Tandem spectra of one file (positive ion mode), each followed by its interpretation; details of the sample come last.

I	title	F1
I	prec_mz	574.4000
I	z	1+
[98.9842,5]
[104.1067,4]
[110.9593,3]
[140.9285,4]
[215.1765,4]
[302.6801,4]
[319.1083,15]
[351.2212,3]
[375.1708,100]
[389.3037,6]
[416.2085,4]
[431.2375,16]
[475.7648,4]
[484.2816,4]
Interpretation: Tentative formulas, best first: C32H58NNaO4P+ 0.11. RT 730 s.

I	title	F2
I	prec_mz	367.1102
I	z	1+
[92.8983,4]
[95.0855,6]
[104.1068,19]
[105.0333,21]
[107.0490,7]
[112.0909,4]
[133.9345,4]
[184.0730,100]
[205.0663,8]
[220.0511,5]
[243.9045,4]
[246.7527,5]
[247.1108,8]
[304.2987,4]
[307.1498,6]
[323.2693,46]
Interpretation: Low-mass fragments fit 104.1068 C5H14NO+, 95.0855 C7H11+. RT 614 s.

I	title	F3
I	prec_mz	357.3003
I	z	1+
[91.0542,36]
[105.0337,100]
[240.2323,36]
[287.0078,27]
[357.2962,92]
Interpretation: Tentative composition C21H41O4+. Likely class: Fatty Acyls. A better scan would help confirm this. Estimated probability 0.72. RT 580 s.
Fragment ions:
91.0542 C7H7+
105.0337 C7H5O+
357.2962 C21H41O4+ (precursor)

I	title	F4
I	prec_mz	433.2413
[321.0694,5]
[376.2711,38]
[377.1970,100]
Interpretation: Tentative composition C28H34ClN2+. A better scan would help confirm this. Some main peaks are unassigned, so the spectrum may be mixed. RT 729 s.

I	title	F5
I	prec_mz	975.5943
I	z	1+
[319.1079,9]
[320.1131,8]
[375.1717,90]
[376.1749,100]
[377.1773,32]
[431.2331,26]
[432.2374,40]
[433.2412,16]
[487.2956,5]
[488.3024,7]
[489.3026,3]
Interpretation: Tentative composition C58H87O8P2+. The selected precursor is its M+2 isotope peak. RT 721 s.

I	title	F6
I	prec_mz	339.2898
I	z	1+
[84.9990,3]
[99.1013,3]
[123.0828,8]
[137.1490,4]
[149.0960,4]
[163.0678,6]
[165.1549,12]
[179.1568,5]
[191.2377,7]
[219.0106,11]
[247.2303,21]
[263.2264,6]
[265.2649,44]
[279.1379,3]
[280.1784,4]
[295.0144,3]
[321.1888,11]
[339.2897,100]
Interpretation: Composition C21H39O3+; not identified further. A better scan would help confirm this. RT 686 s.

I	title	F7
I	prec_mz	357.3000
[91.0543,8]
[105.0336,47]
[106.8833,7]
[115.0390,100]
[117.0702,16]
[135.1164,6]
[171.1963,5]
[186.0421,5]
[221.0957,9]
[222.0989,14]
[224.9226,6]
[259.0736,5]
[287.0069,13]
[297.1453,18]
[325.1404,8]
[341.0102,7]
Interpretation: Tentative formulas, best first: C21H41O4+ 0.56. The first would be C21H40O4 as [M+H]+. Assuming C21H41O4+: peaks explained: 135.1164 C10H15+, 117.0702 C9H9+, 115.0390 C5H7O3+, 105.0336 C7H5O+, 91.0543 C7H7+. RT 645 s.

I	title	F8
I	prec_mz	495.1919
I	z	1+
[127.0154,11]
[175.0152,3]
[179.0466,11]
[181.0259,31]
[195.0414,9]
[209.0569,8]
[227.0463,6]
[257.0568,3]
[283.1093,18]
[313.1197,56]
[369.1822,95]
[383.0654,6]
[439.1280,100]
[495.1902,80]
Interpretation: Neutral losses: C4H8 to 439.1280. Tentative formulas, best first: C21H37O9P2+ 0.57. The first would be C21H36O9P2 as [M+H]+. Assuming C21H37O9P2+: assigned ions: 439.1280 C17H29O9P2+, 383.0654 C13H21O9P2+, 369.1822 C19H30O5P+, 313.1197 C15H22O5P+, 283.1093 C14H20O4P+, 227.0463 C10H12O4P+, 209.0569 C7H14O5P+, 195.0414 C6H12O5P+, 181.0259 C5H10O5P+, 179.0466 C6H12O4P+, 127.0154 C2H8O4P+. RT 668 s.

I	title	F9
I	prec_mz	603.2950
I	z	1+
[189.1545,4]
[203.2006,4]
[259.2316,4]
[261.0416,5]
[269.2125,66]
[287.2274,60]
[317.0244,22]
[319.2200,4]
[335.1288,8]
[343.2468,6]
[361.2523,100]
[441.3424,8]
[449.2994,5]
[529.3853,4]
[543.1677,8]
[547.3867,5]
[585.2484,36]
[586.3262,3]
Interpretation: Tentative composition C29H48O11P+. A better scan would help confirm this. Estimated probability 0.72. RT 589 s.
Fragment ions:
203.2006 C12H27O2+
269.2125 C16H29O3+
343.2468 C19H35O5+
361.2523 C26H33O+

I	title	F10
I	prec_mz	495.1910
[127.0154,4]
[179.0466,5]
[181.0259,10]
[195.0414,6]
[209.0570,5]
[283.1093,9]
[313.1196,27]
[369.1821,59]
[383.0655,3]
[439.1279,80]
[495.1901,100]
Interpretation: Neutral losses: C4H8 to 439.1279. Tentative formulas, best first: C21H37O9P2+ 0.63. The first would be C21H36O9P2 as [M+H]+. Assuming C21H37O9P2+: fragments: 439.1279 C17H29O9P2+, 383.0655 C13H21O9P2+, 369.1821 C19H30O5P+, 313.1196 C15H22O5P+, 283.1093 C14H20O4P+, 209.0570 C7H14O5P+, 195.0414 C6H12O5P+, 181.0259 C5H10O5P+, 179.0466 C6H12O4P+, 127.0154 C2H8O4P+. RT 602 s.

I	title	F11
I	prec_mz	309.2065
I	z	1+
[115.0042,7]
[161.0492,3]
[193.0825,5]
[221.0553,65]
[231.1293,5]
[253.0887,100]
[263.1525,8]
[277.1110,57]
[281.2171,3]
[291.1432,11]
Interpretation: Composition C18H29O4+; not identified further. A better scan would help confirm this. Some main peaks are unassigned, so the spectrum may be mixed. RT 602 s.

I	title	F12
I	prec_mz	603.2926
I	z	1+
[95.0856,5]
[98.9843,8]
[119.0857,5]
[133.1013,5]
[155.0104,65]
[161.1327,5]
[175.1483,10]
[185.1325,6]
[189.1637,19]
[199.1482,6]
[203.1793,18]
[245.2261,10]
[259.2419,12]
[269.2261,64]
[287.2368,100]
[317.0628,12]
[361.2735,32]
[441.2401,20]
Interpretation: Tentative composition C29H48O11P+. Estimated probability 0.69. RT 653 s.
Fragment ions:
95.0856 C7H11+
98.9843 H4O4P+
119.0857 C9H11+
133.1013 C10H13+
155.0104 C3H8O5P+
161.1327 C12H17+
175.1483 C13H19+
185.1325 C14H17+
189.1637 C14H21+
199.1482 C15H19+
203.1793 C15H23+
245.2261 C18H29+
259.2419 C19H31+
269.2261 C20H29+
287.2368 C20H31O+
317.0628 C9H18O10P+
361.2735 C23H37O3+
441.2401 C23H38O6P+

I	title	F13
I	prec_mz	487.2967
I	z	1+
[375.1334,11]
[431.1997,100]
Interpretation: Composition C29H44O4P+; not identified further. A better scan would help confirm this. Some main peaks are unassigned, so the spectrum may be mixed. RT 693 s.

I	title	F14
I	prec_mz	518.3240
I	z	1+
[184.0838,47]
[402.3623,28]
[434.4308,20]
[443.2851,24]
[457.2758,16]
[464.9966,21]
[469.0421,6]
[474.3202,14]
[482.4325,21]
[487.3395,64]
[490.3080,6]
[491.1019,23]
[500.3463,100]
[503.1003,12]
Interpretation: Composition C26H49NO7P+; not identified further. A better scan would help confirm this. Some main peaks are unassigned, so the spectrum may be mixed. RT 741 s.

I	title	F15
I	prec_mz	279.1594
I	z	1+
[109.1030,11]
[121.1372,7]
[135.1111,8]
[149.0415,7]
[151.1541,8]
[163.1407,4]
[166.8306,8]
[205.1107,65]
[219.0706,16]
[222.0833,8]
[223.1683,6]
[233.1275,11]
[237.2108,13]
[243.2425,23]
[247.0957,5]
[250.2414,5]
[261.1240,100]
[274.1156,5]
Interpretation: Tentative composition C16H23O4+. A better scan would help confirm this. Some main peaks are unassigned, so the spectrum may be mixed. RT 642 s.

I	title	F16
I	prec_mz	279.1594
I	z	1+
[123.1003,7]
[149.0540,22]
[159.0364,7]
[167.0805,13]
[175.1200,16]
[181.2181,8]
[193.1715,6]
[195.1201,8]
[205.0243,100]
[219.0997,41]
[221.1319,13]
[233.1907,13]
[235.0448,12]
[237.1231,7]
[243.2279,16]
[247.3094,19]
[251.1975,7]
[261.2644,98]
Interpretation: Tentative composition C16H23O4+. A better scan would help confirm this. Some main peaks are unassigned, so the spectrum may be mixed. RT 582 s.

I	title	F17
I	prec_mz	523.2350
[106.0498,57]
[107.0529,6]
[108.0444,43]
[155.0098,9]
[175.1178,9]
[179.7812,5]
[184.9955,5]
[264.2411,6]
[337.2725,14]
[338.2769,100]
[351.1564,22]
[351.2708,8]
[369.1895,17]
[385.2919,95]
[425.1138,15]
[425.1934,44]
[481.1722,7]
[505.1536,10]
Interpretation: Low-mass fragments fit 108.0444 C6H6NO+, 106.0498 C3H8NO3+. RT 671 s.

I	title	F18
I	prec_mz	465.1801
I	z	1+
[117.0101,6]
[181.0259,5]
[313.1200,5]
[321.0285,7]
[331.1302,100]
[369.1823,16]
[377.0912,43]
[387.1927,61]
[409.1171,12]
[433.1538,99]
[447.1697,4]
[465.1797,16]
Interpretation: Neutral losses: CH4O to 433.1538, C4H8 to 409.1171. Tentative formulas, best first: C20H35O8P2+ 0.60. The first would be C20H34O8P2 as [M+H]+. Assuming C20H35O8P2+: fragments: 447.1697 C20H33O7P2+, 433.1538 C19H31O7P2+, 409.1171 C16H27O8P2+, 377.0912 C15H23O7P2+, 369.1823 C19H30O5P+, 321.0285 C11H15O7P2+, 313.1200 C15H22O5P+, 181.0259 C5H10O5P+. RT 625 s.

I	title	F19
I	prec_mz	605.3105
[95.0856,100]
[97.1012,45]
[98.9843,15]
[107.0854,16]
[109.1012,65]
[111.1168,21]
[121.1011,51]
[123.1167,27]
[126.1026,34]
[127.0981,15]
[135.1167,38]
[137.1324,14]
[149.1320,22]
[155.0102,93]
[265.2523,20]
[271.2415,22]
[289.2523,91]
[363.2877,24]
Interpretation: Tentative composition C29H50O11P+. Estimated probability 0.71. RT 680 s.
Fragment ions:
95.0856 C7H11+
97.1012 C7H13+
98.9843 H4O4P+
107.0854 C8H11+
109.1012 C8H13+
111.1168 C8H15+
121.1011 C9H13+
123.1167 C9H15+
135.1167 C10H15+
137.1324 C10H17+
149.1320 C11H17+
155.0102 C3H8O5P+
265.2523 C18H33O+
271.2415 C20H31+
289.2523 C20H33O+
363.2877 C23H39O3+

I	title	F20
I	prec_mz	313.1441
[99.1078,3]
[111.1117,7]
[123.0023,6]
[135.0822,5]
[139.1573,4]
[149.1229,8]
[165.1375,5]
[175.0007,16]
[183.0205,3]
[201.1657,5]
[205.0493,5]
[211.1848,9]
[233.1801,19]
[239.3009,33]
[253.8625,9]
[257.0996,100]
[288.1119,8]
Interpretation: Composition C19H21O4+; not identified further. A better scan would help confirm this. RT 687 s.

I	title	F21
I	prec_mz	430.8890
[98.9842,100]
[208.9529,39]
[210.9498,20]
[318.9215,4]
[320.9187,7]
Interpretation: Reads as inorganic or metal-containing ion. Estimated probability 0.80. RT 610 s.

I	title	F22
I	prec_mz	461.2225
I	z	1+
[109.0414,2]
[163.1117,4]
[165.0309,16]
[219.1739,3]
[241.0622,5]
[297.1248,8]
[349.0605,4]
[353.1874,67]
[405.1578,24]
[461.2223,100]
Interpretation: Low-mass fragments fit 163.1117 C11H15O+. Tentative formulas, best first: C22H39O6P2+ 0.17. RT 611 s.

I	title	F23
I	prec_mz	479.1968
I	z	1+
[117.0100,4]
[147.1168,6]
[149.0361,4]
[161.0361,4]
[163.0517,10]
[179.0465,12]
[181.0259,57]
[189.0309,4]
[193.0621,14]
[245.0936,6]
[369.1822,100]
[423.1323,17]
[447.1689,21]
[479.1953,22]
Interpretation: Neutral losses: CH4O to 447.1689, C4H8 to 423.1323. Low-mass fragments fit 147.1168 C11H15+. Tentative formulas, best first: C21H37O8P2+ 0.09. RT 704 s.

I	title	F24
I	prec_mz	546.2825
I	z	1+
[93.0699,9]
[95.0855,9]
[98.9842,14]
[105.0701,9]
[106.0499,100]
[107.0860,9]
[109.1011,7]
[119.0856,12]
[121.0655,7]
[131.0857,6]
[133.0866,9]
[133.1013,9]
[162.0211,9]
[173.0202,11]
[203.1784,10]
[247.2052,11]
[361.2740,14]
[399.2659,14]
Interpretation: Likely the lipid LPS 20:4 (C26H44NO9P, [M+H]+). Estimated probability 0.88. RT 598 s.
Fragment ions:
93.0699 C7H9+
95.0855 C7H11+
98.9842 H4O4P+
105.0701 C8H9+
106.0499 C3H8NO3+
107.0860 C8H11+
109.1011 C8H13+
119.0856 C9H11+
121.0655 C8H9O+
131.0857 C10H11+
133.0866 C6H13O3+
133.1013 C10H13+
173.0202 C3H10O6P+
203.1784 C15H23+
247.2052 C17H27O+
361.2740 C23H37O3+
399.2659 C22H40O4P+

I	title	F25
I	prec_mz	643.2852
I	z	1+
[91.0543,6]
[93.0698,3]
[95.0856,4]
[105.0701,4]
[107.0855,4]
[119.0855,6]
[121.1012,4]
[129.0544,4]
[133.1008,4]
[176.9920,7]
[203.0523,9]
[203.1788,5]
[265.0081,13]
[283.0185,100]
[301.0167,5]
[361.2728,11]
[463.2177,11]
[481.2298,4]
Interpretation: Likely the lipid LPI 20:4 (C29H49O12P, [M+Na]+). Estimated probability 0.83. RT 629 s.
Fragment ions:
91.0543 C7H7+
119.0855 C9H11+
133.1008 C10H13+
176.9920 C3H7NaO5P+
203.0523 C6H12NaO6+
203.1788 C15H23+
265.0081 C6H11NaO8P+
283.0185 C6H13NaO9P+

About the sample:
Organism: Homo sapiens
MS platform: LTQ Orbitrap Velos
Study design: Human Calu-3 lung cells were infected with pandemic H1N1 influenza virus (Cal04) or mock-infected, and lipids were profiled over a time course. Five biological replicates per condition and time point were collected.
Strain: Calu-3
Treatment: mock infection
Time: 36 h
Extract: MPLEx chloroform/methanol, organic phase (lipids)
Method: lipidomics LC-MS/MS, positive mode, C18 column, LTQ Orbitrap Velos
Material: cultured lung cells, lipid extract
Title: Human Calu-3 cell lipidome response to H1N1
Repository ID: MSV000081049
